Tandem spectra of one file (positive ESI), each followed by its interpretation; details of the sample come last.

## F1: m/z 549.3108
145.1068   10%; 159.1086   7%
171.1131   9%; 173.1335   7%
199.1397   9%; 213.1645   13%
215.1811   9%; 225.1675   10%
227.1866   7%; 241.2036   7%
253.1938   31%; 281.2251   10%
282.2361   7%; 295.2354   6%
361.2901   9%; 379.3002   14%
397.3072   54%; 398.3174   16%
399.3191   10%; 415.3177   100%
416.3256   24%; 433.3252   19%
Best ion formula, uncertain: C27H49O9S+. Another ion of the same compound would help confirm this. Much of the strong signal is not assigned to this ion. RT 5.5 min.

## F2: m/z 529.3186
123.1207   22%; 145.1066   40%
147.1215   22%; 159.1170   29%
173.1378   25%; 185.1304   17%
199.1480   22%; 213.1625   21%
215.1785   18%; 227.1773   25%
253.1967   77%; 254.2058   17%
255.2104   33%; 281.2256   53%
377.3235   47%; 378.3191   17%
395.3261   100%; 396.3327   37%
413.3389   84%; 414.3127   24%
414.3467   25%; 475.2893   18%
Ion formula C28H49O7S+; adduct and structure open. RT 5.2 min.

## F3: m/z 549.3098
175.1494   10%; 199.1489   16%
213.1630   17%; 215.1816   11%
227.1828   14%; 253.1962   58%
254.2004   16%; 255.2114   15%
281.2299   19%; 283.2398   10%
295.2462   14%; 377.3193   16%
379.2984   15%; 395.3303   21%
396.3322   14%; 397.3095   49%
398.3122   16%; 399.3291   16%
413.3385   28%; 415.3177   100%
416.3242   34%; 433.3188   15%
Ion formula C27H49O9S+; adduct and structure open. Much of the strong signal is not assigned to this ion. RT 5.2 min.

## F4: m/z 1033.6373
365.3199   20% = C27H41+; 366.3232   9%
383.3289   36% = C27H43O+; 384.3338   12%
401.3399   27% = C27H45O2+; 402.3448   9%
419.3466   3%; 463.2849   90%
464.2887   29%; 465.2911   7%
481.2960   100%; 482.3001   31%
483.2981   11%; 499.3030   5%
517.3186   5%
Best ion formula, uncertain: C54H97O14S2+. Likely class: Steroids and steroid derivatives. Estimated probability 0.83. RT 5.4 min.

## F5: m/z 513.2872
133.1047   37% = C7H17S+; 145.1065   28%
157.1064   23%; 159.1203   28% = C9H19S+
171.1194   25% = C10H19S+; 185.1364   31% = C11H21S+
187.1483   26% = C14H19+; 211.1468   27%
213.1637   42% = C16H21+; 215.1801   25% = C16H23+
227.1796   25% = C17H23+; 251.1811   51% = C19H23+
253.1936   70%; 254.1965   23%
279.2095   25% = C21H27+; 281.2219   27%
379.3056   33%; 397.3114   79% = C24H45O2S+
413.2588   42% = C19H41O7S+; 413.2950   25%
415.3194   100% = C27H43O3+ (loss of H2O4S); 416.3205   30%
C27H45O7S+; most likely C27H48O9S as [M+H-2H2O]+. No structure assigned. Estimated probability 0.76. RT 4.5 min.
Candidates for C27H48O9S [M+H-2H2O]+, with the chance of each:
5beta-scymnol sulfate, CC(CCC(O)C(CO)COS(=O)(=O)O)C1CCC2C3C(O)CC4CC(O)CCC4(C)C3CC(O)C12C (39%)
not listed (61%)

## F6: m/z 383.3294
133.1059   20%; 145.1034   18%
147.1218   16%; 159.1206   22%
171.1227   14%; 173.1346   24%
185.1365   15%; 187.1496   17% = C14H19+
199.1509   29%; 201.1646   26% = C15H21+
213.1658   33% = C16H21+; 215.1817   22%
227.1825   32%; 229.1959   12% = C17H25+
239.1820   23%; 253.1937   22% = C19H25+
254.2033   14%; 255.2122   36% = C19H27+
257.2257   15% = C19H29+; 281.2261   43% = C21H29+
365.3197   100% = C27H41+ (loss of H2O); 366.3246   17%
Ion formula C27H43O+; adduct and structure open. This scan alone may not settle the call. Estimated probability 0.98. RT 5.4 min.
Candidates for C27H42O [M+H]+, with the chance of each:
7-dehydrodesmosterol, CC(C)=CCCC(C)C1CCC2C3=CC=C4CC(O)CCC4(C)C3CCC21C (24%)
C=C(C)CCCC(C)C1CCC2C3=CC=C4CC(O)CCC4(C)C3CCC21C (8%)
C=C(C)CC=CC(C)C1CCC2C3CC=C4CC(O)CCC4(C)C3CCC12C (5%)
CC(C)=CC=CC(C)C1CCC2C3CC=C4CC(O)CCC4(C)C3CCC12C (4%)
not listed (59%)

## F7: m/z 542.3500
135.1248   6%; 149.1371   10%
161.1366   9% = C9H21S+; 165.0947   7% = C7H17O2S+
175.1508   8% = C10H23S+; 187.1474   7% = C14H19+
201.1677   17% = C12H25S+; 215.1787   10% = C16H23+
245.0504   10%; 250.1090   7% = C13H16NO4+
255.2139   8% = C16H31S+; 283.2440   7%
381.3119   11%; 441.3309   26%
442.3328   9%; 459.3430   100%
460.3481   64% = C25H50NO4S+ (loss of C4H2O2); 461.3530   11%
477.3560   7% = C29H49O5+ (loss of H3NOS); 504.3184   6%
506.3293   22% = C29H48NO4S+ (loss of 2 H2O); 507.3282   9%
Best ion formula, uncertain: C29H52NO6S+. Estimated probability 0.88. RT 5.4 min.

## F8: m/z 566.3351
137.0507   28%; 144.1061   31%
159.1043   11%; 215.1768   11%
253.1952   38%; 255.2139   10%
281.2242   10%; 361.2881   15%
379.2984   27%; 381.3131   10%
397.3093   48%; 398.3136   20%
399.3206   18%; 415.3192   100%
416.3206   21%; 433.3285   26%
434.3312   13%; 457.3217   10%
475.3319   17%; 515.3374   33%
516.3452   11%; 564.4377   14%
Best ion formula, uncertain: C27H52NO9S+. Another ion of the same compound would help confirm this. RT 4.8 min.

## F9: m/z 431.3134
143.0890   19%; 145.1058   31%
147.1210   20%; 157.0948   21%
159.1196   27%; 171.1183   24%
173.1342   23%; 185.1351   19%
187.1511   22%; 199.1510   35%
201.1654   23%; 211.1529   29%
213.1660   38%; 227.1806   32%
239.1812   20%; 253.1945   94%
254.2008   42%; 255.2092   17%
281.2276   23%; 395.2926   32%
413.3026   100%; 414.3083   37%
Ion formula C27H43O4+; adduct and structure open. RT 5.0 min.

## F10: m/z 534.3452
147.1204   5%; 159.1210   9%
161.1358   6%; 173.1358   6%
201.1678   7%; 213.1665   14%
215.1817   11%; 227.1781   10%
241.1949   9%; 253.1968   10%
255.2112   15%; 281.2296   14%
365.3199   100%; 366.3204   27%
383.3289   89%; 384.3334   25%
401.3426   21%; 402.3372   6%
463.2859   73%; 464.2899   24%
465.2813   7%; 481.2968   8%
Best ion formula, uncertain: C27H52NO7S+. RT 5.4 min.

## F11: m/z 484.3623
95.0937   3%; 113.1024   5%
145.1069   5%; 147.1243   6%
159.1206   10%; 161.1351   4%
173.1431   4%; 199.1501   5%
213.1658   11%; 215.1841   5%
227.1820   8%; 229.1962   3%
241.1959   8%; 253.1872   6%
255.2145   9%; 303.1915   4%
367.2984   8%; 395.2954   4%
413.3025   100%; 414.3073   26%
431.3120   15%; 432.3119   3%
Best ion formula, uncertain: C27H50NO6+. This scan alone may not settle the call. RT 5.2 min.

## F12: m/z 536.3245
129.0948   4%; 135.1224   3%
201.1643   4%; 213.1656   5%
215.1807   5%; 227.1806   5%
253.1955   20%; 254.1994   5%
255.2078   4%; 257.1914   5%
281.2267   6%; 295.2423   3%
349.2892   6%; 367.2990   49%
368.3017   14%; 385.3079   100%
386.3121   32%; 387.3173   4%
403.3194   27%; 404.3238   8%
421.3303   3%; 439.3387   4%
Ion formula C26H50NO8S+; adduct and structure open. Another ion of the same compound would help confirm this. RT 4.6 min.

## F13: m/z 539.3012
201.1669   4%; 215.1803   4%
365.3211   2%; 381.3140   2%
441.3329   68% = C27H46NaO3+ (loss of H2O4S); 442.3353   20%
443.3387   3%; 459.3430   100% = C27H48NaO4+ (loss of SO3)
460.3453   31%; 461.3462   5%
477.3521   4%; 506.3307   7%
C27H48NaO7S+; most likely C27H48O7S as [M+Na]+. No structure assigned. Estimated probability 0.86. RT 5.4 min.

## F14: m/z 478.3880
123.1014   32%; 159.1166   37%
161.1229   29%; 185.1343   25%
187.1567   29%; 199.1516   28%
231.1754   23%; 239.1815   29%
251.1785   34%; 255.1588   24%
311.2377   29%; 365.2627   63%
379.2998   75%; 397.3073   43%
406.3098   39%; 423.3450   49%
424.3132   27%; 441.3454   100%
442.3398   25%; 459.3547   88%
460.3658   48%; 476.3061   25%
Unknown. RT 4.5 min.

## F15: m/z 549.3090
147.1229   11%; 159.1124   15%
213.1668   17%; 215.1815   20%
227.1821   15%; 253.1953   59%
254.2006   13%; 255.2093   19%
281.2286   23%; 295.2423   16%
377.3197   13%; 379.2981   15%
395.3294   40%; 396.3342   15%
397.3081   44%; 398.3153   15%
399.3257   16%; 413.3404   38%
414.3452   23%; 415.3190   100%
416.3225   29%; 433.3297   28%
Ion formula C27H49O9S+; adduct and structure open. Much of the strong signal is not assigned to this ion. RT 5.1 min.

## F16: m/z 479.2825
109.1055   15%; 133.1059   15% = C7H17S+
135.1206   10%; 145.1055   25% = C8H17S+
147.1184   19% = C11H15+; 157.1004   11% = C12H13+
159.1207   25% = C9H19S+; 161.1356   16% = C9H21S+
187.1533   13% = C11H23S+; 199.1524   14% = C12H23S+
201.1630   14% = C15H21+; 213.1653   28% = C16H21+
215.1814   13% = C16H23+; 227.1821   24% = C14H27S+
241.1995   13% = C15H29S+; 253.1955   19% = C19H25+
255.2139   17% = C16H31S+; 281.2273   14% = C21H29+
291.2281   11%; 381.3175   16% = C27H41O+ (loss of H2O4S)
399.3255   100% = C27H43O2+ (loss of SO3); 400.3271   26%
C27H43O5S+; most likely C27H46O7S as [M+H-2H2O]+. No structure assigned. Likely class: Steroids and steroid derivatives. Estimated probability 0.81. RT 4.7 min.

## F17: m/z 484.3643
131.0892   4%; 145.1058   4%
147.1239   4%; 159.1200   6%
173.1398   4%; 199.1476   5% = C15H19+
201.1660   4%; 213.1667   12%
215.1827   4%; 227.1819   8%
239.1810   3%; 241.1910   5%
253.1966   6% = C19H25+; 255.2111   8% = C19H27+
279.1993   3%; 305.2101   4%
367.2926   7%; 413.3038   100% = C27H41O3+ (loss of H9NO3)
414.3079   25%; 415.3014   4%
431.3156   9% = C27H43O4+ (loss of 2 H2O + NH3); 432.3120   3%
Best ion formula, uncertain: C27H50NO6+. This scan alone may not settle the call. Estimated probability 0.85. RT 5.2 min.
Candidates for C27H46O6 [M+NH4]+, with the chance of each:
CC(CCC(O)C(C)C(=O)O)C1CCC2C3C(O)CC4CC(O)CCC4(C)C3CC(O)C12C (11%)
CC(CC(O)CC(C)C1CCC2C3C(O)CC4CC(O)CCC4(C)C3CC(O)C12C)C(=O)O (5%)
CC(CCC(O)C(C)C1CCC2C3C(O)CC4CC(O)CCC4(C)C3CC(O)C12C)C(=O)O (5%)
CC(CCCC(C)C1CCC2C3C(O)C(O)C4CC(O)CCC4(C)C3CC(O)C12C)C(=O)O (4%)
COCCOC(=O)CCC(C)C1CCC2C3C(O)CC4CC(O)CCC4(C)C3CC(O)C12C (4%)
not listed (71%)

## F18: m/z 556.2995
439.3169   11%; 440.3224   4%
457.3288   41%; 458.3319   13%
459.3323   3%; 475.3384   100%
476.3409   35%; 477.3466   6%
[M+Na]+ of C27H48O8S; a weak lead is CC(CCCC(C)(O)COS(=O)(=O)O)C1CCC2C3C(O)CC4CC(O)CCC4(C)C3CC(O)C12C or something close to it. Likely class: Steroids and steroid derivatives. What was isolated is the M+1 isotope of that ion. Estimated probability 0.67. RT 4.8 min.

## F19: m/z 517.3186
119.0915   6%; 145.1043   9% = C8H17S+
147.1217   11% = C8H19S+; 157.1043   6% = C9H17S+
159.1202   10% = C9H19S+; 161.1357   6% = C9H21S+
199.1505   11% = C12H23S+; 201.1636   6% = C15H21+
213.1667   20% = C13H25S+; 215.1805   9% = C16H23+
227.1809   16% = C17H23+; 241.1949   10% = C18H25+
255.2116   17% = C19H27+; 355.1888   7%
365.3185   40%; 366.3182   13%
369.2065   6%; 383.3297   36%
384.3321   14%; 463.2857   100% = C27H43O4S+ (loss of 3 H2O)
464.2878   31%; 465.2848   8%
C27H49O7S+; most likely C27H48O7S as [M+H]+. No structure assigned. Estimated probability 0.89. RT 5.4 min.
Candidates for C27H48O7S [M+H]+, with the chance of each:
CC(CCCC(C)C1CCC2C3C(O)CC4CC(O)CCC4(C)C3CC(O)C12C)COS(=O)(=O)O (in silico) (13%)
not listed (87%)

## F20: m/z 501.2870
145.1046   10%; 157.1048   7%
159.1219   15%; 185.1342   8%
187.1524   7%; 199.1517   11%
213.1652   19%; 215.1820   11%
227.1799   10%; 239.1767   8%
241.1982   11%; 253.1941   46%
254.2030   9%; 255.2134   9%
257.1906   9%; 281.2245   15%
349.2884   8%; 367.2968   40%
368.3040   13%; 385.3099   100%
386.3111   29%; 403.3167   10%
Ion formula C26H45O7S+; adduct and structure open. RT 4.6 min.

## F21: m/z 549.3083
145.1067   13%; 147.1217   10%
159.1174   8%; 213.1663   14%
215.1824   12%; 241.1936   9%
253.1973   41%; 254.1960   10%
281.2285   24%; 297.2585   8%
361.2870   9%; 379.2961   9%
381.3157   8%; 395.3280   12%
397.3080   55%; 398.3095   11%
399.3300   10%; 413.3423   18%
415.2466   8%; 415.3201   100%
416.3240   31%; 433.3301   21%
Ion formula C27H49O9S+; adduct and structure open. This scan alone may not settle the call. RT 5.2 min.

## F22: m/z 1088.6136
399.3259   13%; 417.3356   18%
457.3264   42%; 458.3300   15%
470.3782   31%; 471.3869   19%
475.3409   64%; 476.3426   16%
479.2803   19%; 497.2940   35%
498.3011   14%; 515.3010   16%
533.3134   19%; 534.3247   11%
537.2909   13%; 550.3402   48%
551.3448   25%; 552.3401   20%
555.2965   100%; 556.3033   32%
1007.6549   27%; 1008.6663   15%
Ion formula C54H96NaO16S2+; adduct and structure open. What was isolated is the M+1 isotope of that ion. RT 4.8 min.

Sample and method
Source given for the study: animalia
Mass spectrometer: maXis
Preparation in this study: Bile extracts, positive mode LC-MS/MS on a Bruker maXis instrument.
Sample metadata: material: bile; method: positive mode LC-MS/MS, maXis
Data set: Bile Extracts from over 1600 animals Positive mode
